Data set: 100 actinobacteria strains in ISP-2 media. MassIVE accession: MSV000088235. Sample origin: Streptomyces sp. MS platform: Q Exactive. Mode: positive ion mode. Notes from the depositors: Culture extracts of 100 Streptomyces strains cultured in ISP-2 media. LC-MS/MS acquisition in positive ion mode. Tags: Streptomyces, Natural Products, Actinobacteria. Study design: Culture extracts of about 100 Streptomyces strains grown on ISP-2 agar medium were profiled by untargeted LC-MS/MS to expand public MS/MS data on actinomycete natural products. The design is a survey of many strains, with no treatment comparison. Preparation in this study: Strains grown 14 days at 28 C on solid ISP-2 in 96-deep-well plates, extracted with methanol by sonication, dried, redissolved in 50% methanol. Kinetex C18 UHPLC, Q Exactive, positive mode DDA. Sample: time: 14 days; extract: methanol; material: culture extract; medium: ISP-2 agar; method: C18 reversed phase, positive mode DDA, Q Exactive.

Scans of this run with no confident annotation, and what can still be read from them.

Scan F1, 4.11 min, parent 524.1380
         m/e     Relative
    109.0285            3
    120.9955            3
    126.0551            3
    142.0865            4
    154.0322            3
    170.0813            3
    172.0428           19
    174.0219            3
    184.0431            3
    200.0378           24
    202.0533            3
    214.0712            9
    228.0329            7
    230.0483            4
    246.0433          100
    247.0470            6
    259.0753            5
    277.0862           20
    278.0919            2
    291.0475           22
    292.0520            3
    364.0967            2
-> Ranked ion formulas (unconfirmed): C27H26NO8S+ (score 0.36, explains 93%); C19H30N3O10S2+ (score 0.10, explains 100%). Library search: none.

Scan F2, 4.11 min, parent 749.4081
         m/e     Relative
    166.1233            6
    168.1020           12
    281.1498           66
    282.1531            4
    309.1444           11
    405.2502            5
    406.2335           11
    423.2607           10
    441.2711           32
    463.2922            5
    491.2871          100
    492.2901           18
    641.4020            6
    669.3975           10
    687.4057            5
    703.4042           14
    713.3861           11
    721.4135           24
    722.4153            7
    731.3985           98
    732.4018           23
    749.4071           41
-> Losses from the precursor: H2O to 731.3985, CO to 721.4135, 2 H2O to 713.3861, CH2O2 to 703.4042. Ranked ion formulas (unconfirmed): C45H54FN4O5+ (score 0.62, explains 88%). Top candidate: [M+H]+ of C45H53FN4O5. Under C45H54FN4O5+: fragment formulas: 731.3985 C45H52FN4O4+, 721.4135 C44H54FN4O4+, 713.3861 C45H50FN4O3+, 703.4042 C44H52FN4O3+, 687.4057 C44H52FN4O2+, 491.2871 C34H36FN2+, 463.2922 C24H39N4O5+, 441.2711 C30H34FN2+, 423.2607 C21H35N4O5+, 406.2335 C21H32N3O5+, 309.1444 C15H21N2O5+, 281.1498 C14H21N2O4+, 168.1020 C9H14NO2+. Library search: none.

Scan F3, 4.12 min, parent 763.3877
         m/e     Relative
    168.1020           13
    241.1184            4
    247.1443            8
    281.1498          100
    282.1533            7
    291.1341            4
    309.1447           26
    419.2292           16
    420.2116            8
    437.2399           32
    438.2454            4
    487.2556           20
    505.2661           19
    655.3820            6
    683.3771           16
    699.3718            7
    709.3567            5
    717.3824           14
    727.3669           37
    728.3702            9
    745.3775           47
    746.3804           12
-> Losses from the precursor: H2O to 745.3775, 2 H2O to 727.3669, CH2O2 to 717.3824. Fragments with one fitting formula: 168.1020 C9H14NO2+. Formula: undetermined. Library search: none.
